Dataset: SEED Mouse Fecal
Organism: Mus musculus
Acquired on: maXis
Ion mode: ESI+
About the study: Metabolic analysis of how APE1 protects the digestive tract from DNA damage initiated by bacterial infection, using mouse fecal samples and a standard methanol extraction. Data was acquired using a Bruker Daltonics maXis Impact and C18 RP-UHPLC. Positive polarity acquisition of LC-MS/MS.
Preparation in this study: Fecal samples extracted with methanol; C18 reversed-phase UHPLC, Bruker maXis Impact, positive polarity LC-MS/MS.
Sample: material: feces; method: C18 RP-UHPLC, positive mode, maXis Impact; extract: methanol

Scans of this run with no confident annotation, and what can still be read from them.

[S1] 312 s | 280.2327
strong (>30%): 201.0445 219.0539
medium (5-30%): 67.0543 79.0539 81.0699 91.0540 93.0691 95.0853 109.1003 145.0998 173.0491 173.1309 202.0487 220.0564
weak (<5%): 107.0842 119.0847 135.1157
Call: The ion is C18H31O2+. The selected precursor is its M+1 isotope peak.

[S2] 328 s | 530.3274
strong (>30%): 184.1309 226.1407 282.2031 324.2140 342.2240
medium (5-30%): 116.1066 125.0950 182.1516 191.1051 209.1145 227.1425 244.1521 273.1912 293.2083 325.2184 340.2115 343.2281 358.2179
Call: Best ion formula, uncertain: C27H48NO9+. (p = 0.56).
Peaks:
  116.1066: C6H14NO+
  125.0950: C8H13O+
  182.1516: C11H20NO+
  184.1309: C10H18NO2+
  191.1051: C12H15O2+
  209.1145: C12H17O3+
  226.1407: C12H20NO3+
  244.1521: C12H22NO4+
  282.2031: C16H28NO3+
  293.2083: C18H29O3+
  324.2140: C18H30NO4+
  340.2115: C18H30NO5+ loss of C9H18O4
  342.2240: C18H32NO5+ loss of C9H16O4
  358.2179: C18H32NO6+ loss of C9H16O3

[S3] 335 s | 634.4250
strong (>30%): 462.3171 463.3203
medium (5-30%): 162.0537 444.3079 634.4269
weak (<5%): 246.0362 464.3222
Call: Formula candidates: C36H60NO8+ (score 0.24, explains 85%).

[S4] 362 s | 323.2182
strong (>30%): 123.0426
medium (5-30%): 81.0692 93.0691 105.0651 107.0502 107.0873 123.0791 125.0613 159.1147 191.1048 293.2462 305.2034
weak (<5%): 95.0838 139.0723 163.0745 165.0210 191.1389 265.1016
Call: C19H31O4+; most likely C19H30O4 as [M+H]+. No structure assigned. (p = 0.78).
Peaks:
  81.0692: C6H9+
  93.0691: C7H9+
  95.0838: C7H11+
  107.0502: C7H7O+
  123.0426: C7H7O2+
  123.0791: C8H11O+
  159.1147: C12H15+ loss of C7H16O4
  163.0745: C10H11O2+ loss of C9H20O2
  191.1048: C12H15O2+ loss of C7H16O2

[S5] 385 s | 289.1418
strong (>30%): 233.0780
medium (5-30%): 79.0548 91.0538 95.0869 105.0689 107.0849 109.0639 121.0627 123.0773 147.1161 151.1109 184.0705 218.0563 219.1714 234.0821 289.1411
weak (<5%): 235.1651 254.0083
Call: Precursor loses C4H8 to 233.0780. Formula candidates: C17H21O4+ (score 0.60, explains 63%). If right, neutral C17H20O4, [M+H]+. Assuming C17H21O4+: peaks explained: 233.0780 C13H13O4+, 151.1109 C10H15O+, 147.1161 C11H15+, 121.0627 C8H9O+, 109.0639 C7H9O+, 107.0849 C8H11+, 105.0689 C8H9+, 91.0538 C7H7+, 79.0548 C6H7+.

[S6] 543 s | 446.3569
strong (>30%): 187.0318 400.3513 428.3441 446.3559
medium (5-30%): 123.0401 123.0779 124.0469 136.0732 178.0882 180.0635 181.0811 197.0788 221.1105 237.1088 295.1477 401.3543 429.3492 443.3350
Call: Precursor loses H2O to 428.3441, CH2O2 to 400.3513.
